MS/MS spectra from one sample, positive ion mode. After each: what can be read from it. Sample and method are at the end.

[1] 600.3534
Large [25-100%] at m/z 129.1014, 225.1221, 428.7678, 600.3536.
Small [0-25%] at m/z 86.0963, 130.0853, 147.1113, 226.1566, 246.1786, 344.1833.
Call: Small ions: 86.0963 C5H12N+. Possible markers: 86.0963 (leucine or isoleucine immonium). Formula: undetermined. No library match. Eluted at 2.9 min.

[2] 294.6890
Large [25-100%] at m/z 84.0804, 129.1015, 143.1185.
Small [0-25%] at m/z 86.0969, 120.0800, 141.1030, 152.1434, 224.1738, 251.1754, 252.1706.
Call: Small ions: 84.0804 C5H10N+. Possible markers: 84.0804 (lysine or pipecolate immonium). Formula: undetermined. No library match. Eluted at 3.0 min.

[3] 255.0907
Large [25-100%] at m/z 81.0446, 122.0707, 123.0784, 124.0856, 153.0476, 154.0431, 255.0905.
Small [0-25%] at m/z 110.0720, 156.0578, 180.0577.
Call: Mass differences fit C2H5NO2 to 180.0577. Small ions: 122.0707 C6H8N3+, 81.0446 C4H5N2+. Formula: undetermined. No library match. Eluted at 0.5 min.

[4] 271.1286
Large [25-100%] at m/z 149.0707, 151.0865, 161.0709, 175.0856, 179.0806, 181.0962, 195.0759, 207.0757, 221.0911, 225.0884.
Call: Ion formula probably C12H19N2O5+. Estimated probability 0.62. Eluted at 0.8 min.
Peaks: 149.0707 C8H9N2O+ | 151.0865 C8H11N2O+ | 161.0709 C9H9N2O+ | 175.0856 C10H11N2O+ (loss of C2H8O4) | 179.0806 C9H11N2O2+ (loss of C3H8O3) | 181.0962 C9H13N2O2+ (loss of C3H6O3) | 195.0759 C9H11N2O3+ (loss of C3H8O2) | 207.0757 C10H11N2O3+ (loss of C2H8O2) | 221.0911 C11H13N2O3+ (loss of CH6O2)

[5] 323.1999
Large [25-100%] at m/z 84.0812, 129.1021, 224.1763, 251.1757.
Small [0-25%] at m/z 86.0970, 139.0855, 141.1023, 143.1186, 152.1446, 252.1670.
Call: Small ions: 129.1021 C6H13N2O+, 84.0812 C5H10N+. Possible markers: 84.0812 (lysine or pipecolate immonium). Formula: undetermined. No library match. Eluted at 3.0 min.

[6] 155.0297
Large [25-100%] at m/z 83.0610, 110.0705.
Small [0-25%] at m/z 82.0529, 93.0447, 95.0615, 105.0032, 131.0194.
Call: Formula: undetermined. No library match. Eluted at 0.2 min.

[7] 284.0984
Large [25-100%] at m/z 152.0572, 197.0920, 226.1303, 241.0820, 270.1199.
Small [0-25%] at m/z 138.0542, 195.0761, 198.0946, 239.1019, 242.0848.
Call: C10H14N5O5+; most likely C10H13N5O5 as [M+H]+. No structure assigned. Eluted at 0.4 min.

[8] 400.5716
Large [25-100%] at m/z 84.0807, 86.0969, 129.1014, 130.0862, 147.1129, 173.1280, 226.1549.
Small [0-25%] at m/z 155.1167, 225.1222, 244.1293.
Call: Small ions: 173.1280 C8H17N2O2+, 130.0862 C6H12NO2+, 86.0969 C5H12N+, 84.0807 C5H10N+. Possible markers: 86.0969 (leucine or isoleucine immonium), 84.0807 (lysine or pipecolate immonium). Formula: undetermined. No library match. Eluted at 2.9 min.

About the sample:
Source given for the study: food metagenome
MS platform: maXis
Study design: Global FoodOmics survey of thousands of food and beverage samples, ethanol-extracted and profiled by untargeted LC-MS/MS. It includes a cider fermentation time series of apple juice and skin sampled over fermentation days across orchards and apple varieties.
Sample: extract: ethanol-water; material: food; method: C18 reverse phase, positive ESI, maXis Impact HD
Project: GFOP - Food - Plate1-26;28
Accession: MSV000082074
